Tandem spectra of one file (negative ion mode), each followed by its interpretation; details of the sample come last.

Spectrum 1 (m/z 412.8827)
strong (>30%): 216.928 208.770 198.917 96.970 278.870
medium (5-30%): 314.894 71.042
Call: Reads as inorganic or metal-containing ion. Confidence 0.80. Eluted at 8.8 min. Energy setting: 30.

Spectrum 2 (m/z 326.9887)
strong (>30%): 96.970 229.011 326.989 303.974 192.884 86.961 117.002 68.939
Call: Losses from the precursor: H3PO4 to 229.011. C5H13O12P2-; most likely C5H14O12P2 as [M-H]-. No structure assigned. A better scan would help confirm this. Confidence 0.83. Eluted at 8.8 min. Energy setting: 30.
Chance of each structure for C5H14O12P2 [M-H]-: O=P(O)(O)OCC(O)C(O)C(O)(O)COP(=O)(O)O, p=0.27 | not listed, p=0.73

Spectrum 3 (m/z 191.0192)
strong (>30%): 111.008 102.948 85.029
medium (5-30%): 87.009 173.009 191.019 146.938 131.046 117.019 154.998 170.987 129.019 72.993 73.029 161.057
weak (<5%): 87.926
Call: Losses from the precursor: H2O to 173.009, C2H2O3 to 117.019. Fragments: 111.008 C5H3O3-, 85.029 C4H5O2-. Likely Citric acid, O=C(O)CC(O)(CC(=O)O)C(=O)O (C6H8O7, [M-H]-). Class: Carboxylic acids and derivatives. Confidence 0.87. Eluted at 8.9 min. Energy setting: 30.
Chance of each structure for C6H8O7 [M-H]-: Citric acid, O=C(O)CC(O)(CC(=O)O)C(=O)O, p=0.87 | not listed, p=0.13

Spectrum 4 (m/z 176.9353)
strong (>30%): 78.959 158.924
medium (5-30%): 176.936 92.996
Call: Reads as inorganic or metal-containing ion. Confidence 0.80. Eluted at 8.9 min. Energy setting: 30.

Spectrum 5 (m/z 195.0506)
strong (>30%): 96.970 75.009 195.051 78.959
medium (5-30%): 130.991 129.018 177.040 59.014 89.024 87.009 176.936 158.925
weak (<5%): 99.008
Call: Likely Gluconic acid, O=C(O)C(O)C(O)C(O)C(O)CO or a close isomer (C6H12O7, [M-H]-). Some main peaks are unassigned, so the spectrum may be mixed. The spectrum may be mixed. Eluted at 9.0 min. Energy setting: 30.

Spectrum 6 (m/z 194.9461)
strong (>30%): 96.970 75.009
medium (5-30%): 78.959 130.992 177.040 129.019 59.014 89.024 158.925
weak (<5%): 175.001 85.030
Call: Losses from the precursor: H3PO4 to 96.970. Reads as salt cluster ion (C2H5O6PK-). Confidence 0.97. Eluted at 9.0 min. Energy setting: 30.

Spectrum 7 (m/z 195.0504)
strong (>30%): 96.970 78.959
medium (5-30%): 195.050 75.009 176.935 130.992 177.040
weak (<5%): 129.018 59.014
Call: Tentative composition C6H11O7-. A better scan would help confirm this. Some main peaks are unassigned, so the spectrum may be mixed. The spectrum may be mixed. Eluted at 8.8 min. Energy setting: 30.

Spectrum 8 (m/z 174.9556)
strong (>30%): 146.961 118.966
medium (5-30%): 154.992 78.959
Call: Reads as inorganic or metal-containing ion. Confidence 0.80. Eluted at 8.8 min. Energy setting: 30.

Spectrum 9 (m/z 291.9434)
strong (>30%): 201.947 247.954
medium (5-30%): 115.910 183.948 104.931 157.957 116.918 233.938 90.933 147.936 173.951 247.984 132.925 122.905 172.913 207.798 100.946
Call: Reads as inorganic or metal-containing ion. Confidence 0.80. Eluted at 8.9 min. Energy setting: 30.

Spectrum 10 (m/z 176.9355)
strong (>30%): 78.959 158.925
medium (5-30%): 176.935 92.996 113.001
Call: Reads as inorganic or metal-containing ion. Confidence 0.80. Eluted at 9.0 min. Energy setting: 30.

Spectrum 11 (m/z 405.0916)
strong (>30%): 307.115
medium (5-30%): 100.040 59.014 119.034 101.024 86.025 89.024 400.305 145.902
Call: Losses from the precursor: H3PO4 to 307.115. Eluted at 9.0 min. Energy setting: 30.

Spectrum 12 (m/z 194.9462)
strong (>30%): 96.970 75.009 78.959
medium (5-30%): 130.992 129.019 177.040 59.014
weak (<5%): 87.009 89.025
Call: Reads as inorganic or metal-containing ion. Confidence 0.80. Eluted at 8.9 min. Energy setting: 30.

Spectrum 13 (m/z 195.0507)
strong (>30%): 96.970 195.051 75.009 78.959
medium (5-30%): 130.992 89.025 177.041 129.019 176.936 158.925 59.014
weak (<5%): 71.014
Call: Tentative composition C6H11O7-. A better scan would help confirm this. Some main peaks are unassigned, so the spectrum may be mixed. The spectrum may be mixed. Eluted at 9.0 min. Energy setting: 30.

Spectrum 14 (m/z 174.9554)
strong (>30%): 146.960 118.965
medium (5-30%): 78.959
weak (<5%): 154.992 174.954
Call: Reads as inorganic or metal-containing ion. Confidence 0.65. Eluted at 8.9 min. Energy setting: 30.

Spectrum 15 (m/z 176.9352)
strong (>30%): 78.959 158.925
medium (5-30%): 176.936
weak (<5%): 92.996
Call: Reads as inorganic or metal-containing ion. Confidence 0.80. Eluted at 8.8 min. Energy setting: 30.

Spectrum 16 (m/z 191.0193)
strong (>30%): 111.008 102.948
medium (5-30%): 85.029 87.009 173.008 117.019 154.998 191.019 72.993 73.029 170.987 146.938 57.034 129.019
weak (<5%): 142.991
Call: Losses from the precursor: H2O to 173.008, 2 H2O to 154.998, C2H2O3 to 117.019. Assigned ions: 173.008 C6H5O6-, 111.008 C5H3O3-, 87.009 C3H3O3-, 85.029 C4H5O2-. Likely Citric acid, O=C(O)CC(O)(CC(=O)O)C(=O)O (C6H8O7, [M-H]-). Class: Carboxylic acids and derivatives. Confidence 0.86. Eluted at 8.9 min. Energy setting: 30.
Chance of each structure for C6H8O7 [M-H]-: Citric acid, O=C(O)CC(O)(CC(=O)O)C(=O)O, p=0.86 | not listed, p=0.14

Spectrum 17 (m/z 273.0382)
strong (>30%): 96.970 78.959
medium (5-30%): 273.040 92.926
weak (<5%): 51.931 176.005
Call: Fragment formulas: 96.970 H2O4P-, 78.959 O3P-. C7H14O9P-; most likely C7H15O9P as [M-H]-. No structure assigned. Confidence 0.80. Eluted at 8.9 min. Energy setting: 30.
Chance of each structure for C7H15O9P [M-H]-: COC(CO)C(O)C(O)C(=O)COP(=O)(O)O, p=0.11 | Heptulose-2-Phosphate, CC1(OP(=O)(O)O)OC(CO)C(O)C(O)C1O, p=0.06 | O=P(O)(O)OC1CC(O)C(O)C(C(O)CO)O1, p=0.05 | not listed, p=0.78

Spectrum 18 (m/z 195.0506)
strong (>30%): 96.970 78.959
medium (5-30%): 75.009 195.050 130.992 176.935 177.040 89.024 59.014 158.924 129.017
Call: Tentative composition C6H11O7-. A better scan would help confirm this. Some main peaks are unassigned, so the spectrum may be mixed. The spectrum may be mixed. Eluted at 8.9 min. Energy setting: 30.

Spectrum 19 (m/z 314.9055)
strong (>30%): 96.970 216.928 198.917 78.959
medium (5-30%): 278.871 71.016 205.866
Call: Reads as inorganic or metal-containing ion. Confidence 0.80. Eluted at 8.8 min. Energy setting: 30.

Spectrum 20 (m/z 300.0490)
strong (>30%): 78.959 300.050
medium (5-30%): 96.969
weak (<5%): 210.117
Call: Losses from the precursor: C8H13NO5 to 96.969. Assigned ions: 96.969 H2O4P-, 78.959 O3P-. [M-H]- of C8H16NO9P; a weak lead is N-Acetyl-glucosamine 1-phosphate, CC(=O)NC1C(OP(=O)(O)O)OC(CO)C(O)C1O or something close to it. Confidence 0.67. Eluted at 8.9 min. Energy setting: 30.
Chance of each structure for C8H16NO9P [M-H]-: CC(=O)NC1C(O)C(CO)OC(OP(=O)(O)O)C1O, p=0.30 | N-Acetyl-glucosamine 1-phosphate, CC(=O)NC1C(OP(=O)(O)O)OC(CO)C(O)C1O, p=0.18 | CC(=O)NC1C(O)OC(CO)C(O)C1OP(=O)(O)O, p=0.13 | COC1OC(OP(=O)(O)O)C(NC(C)=O)C(O)C1O, p=0.06 | C=C(O)NC1C(OP(=O)(O)O)OC(CO)C(O)C1O, p=0.03 | not listed, p=0.30

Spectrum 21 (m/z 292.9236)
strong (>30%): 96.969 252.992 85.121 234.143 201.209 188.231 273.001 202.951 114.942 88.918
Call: Reads as inorganic or metal-containing ion. A better scan would help confirm this. Confidence 0.78. Eluted at 8.8 min. Energy setting: 30.

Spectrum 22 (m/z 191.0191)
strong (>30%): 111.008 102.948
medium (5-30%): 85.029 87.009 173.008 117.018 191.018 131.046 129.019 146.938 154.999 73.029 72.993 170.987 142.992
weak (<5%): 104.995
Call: Losses from the precursor: H2O to 173.008, C2H2O3 to 117.018. Fragments: 111.008 C5H3O3-, 87.009 C3H3O3-, 85.029 C4H5O2-. Likely Citric acid, O=C(O)CC(O)(CC(=O)O)C(=O)O (C6H8O7, [M-H]-). Class: Carboxylic acids and derivatives. Confidence 0.87. Eluted at 9.0 min. Energy setting: 30.
Chance of each structure for C6H8O7 [M-H]-: Citric acid, O=C(O)CC(O)(CC(=O)O)C(=O)O, p=0.87 | not listed, p=0.13

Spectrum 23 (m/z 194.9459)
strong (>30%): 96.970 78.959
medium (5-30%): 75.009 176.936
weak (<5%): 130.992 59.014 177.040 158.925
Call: Losses from the precursor: H3PO4 to 96.970. Reads as salt cluster ion (C2H5O6PK-). Confidence 0.97. Eluted at 8.8 min. Energy setting: 30.

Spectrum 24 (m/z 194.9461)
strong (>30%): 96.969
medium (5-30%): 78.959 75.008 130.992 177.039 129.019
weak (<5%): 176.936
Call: Reads as inorganic or metal-containing ion. Confidence 0.80. Eluted at 8.9 min. Energy setting: 30.

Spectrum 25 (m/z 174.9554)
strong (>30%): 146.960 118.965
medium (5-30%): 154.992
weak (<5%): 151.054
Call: Reads as inorganic or metal-containing ion. Confidence 0.80. Eluted at 8.9 min. Energy setting: 30.

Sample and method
MS platform: Thermo Q Exactive HF hybrid Orbitrap
Study design: HEK293T cells transfected with GFP or SCCPDH-Myc were treated with DMSO or the CF corrector VX-445 to probe the off-target SCCPDH. Untargeted metabolomics tests whether SCCPDH overexpression alters amino acid metabolism and whether VX-445 gives opposite changes.
Run type: pooled QC
This injection: material: HEK cells; chromatography: HILIC; XBridge BEH Amide (100 x 2.1mm,2.5um)
Dataset: Photoaffinity ligand of Cystic Fibrosis corrector VX-445 identifies SCCPDH as an off-target
